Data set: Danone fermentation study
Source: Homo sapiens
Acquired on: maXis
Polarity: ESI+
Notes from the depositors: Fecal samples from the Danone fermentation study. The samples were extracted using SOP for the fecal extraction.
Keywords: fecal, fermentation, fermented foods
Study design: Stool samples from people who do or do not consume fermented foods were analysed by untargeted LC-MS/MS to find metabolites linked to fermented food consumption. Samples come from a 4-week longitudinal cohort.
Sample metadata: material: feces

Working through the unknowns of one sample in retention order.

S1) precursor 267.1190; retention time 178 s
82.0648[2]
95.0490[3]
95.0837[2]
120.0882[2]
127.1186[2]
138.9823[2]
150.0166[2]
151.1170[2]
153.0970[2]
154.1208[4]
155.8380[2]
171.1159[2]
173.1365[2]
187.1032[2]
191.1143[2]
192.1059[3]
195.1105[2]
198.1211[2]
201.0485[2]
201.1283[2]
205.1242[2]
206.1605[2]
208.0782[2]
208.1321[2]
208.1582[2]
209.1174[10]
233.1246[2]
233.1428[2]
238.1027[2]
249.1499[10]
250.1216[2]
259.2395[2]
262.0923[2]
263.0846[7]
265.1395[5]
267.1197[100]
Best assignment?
Tentative composition C12H20NaO5+. A better scan would help confirm this.

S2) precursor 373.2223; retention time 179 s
85.0272[4]
95.0867[6]
109.1007[13] "C8H13+"
119.0858[8] "C9H11+"
121.1003[4] "C9H13+"
123.0808[4]
133.1014[5] "C10H13+"
135.1166[20] "C10H15+"
137.0966[7] "C9H13O+"
139.1123[4]
149.0612[4]
151.1499[4]
175.1482[15] "C13H19+ loss of C6H14O7"
176.1499[3]
193.1584[19] "C13H21O+ loss of C6H12O6"
209.1553[4]
211.1690[100] "C13H23O2+ loss of C6H10O5"
212.1733[15]
371.1970[7]
What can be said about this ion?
[M+H]+ of C19H32O7; a weak lead is CC1=C(CCC(C)OC2OC(CO)C(O)C(O)C2O)C(C)(C)CC(=O)C1 or something close to it. Class: Fatty Acyls. (p = 0.54).
Structure candidates for C19H32O7 [M+H]+, most likely first: CC1=C(CCC(C)OC2OC(CO)C(O)C(O)C2O)C(C)(C)CC(=O)C1 0.54; none of these 0.46

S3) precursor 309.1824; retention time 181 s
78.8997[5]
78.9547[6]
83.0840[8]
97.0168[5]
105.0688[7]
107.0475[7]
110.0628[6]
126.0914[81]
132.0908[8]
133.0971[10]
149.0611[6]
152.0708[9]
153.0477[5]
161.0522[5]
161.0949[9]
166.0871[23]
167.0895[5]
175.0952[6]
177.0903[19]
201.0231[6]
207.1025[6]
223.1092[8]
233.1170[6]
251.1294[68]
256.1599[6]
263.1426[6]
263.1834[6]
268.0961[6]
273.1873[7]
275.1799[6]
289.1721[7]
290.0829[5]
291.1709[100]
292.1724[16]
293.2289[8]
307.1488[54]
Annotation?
Losses from the precursor: H2O to 291.1709. By mass alone: 152.0708 C8H10NO2+, 133.0971 C5H13N2O2+, 126.0914 C7H12NO+. Formula: undetermined. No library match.
